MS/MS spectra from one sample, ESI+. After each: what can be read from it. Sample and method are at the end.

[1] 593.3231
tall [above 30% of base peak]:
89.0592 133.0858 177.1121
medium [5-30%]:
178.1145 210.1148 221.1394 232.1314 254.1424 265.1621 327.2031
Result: Fragments with one fitting formula: 89.0592 C4H9O2+. Often a marker: 89.0592 (polyethylene glycol unit); isomers are possible. Observed at 3.6 min.

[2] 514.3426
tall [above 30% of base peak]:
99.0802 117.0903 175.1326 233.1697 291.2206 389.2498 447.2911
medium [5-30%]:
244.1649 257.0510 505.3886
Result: No confident match or formula. Observed at 6.9 min.

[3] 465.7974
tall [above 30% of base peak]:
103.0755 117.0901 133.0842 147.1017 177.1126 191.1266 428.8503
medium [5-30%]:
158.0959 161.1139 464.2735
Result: No confident match or formula. Observed at 4.5 min.

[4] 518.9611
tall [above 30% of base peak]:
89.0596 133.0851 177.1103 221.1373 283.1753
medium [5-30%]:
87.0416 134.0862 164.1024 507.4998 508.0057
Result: Fragments with one fitting formula: 89.0596 C4H9O2+. Often a marker: 89.0596 (polyethylene glycol unit); isomers are possible. Observed at 3.8 min.

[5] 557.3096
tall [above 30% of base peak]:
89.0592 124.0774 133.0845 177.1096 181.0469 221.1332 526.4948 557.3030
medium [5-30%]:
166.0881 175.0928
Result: Fragments with one fitting formula: 124.0774 C7H10NO+, 89.0592 C4H9O2+. Often a marker: 89.0592 (polyethylene glycol unit); isomers are possible. Observed at 3.9 min.

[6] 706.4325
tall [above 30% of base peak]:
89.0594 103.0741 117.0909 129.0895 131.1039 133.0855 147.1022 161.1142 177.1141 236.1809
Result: Fragments with one fitting formula: 89.0594 C4H9O2+. Often a marker: 89.0594 (polyethylene glycol unit); isomers are possible. Observed at 5.8 min.

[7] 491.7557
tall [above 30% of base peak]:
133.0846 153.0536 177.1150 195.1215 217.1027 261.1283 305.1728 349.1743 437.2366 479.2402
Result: No annotation. Observed at 3.2 min.

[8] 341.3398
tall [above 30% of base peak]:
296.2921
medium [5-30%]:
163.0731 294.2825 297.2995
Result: Not annotated. Observed at 5.9 min.

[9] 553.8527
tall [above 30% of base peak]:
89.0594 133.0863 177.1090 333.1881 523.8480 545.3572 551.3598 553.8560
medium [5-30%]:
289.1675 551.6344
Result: Fragments with one fitting formula: 89.0594 C4H9O2+. Often a marker: 89.0594 (polyethylene glycol unit); isomers are possible. Observed at 6.5 min.

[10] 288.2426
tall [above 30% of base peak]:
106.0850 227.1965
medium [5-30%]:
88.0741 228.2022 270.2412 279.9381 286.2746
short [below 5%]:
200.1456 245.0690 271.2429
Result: Fragments with one fitting formula: 88.0741 C4H10NO+. Observed at 5.3 min.

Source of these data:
Organism: Homo sapiens
Acquired on: maXis
Extract: ethanol-water 1:1
Material: facial skin swab
Clinical group: healthy
Method: C18 reverse phase, ESI positive, maXis
Dataset: Shiseido skin samples
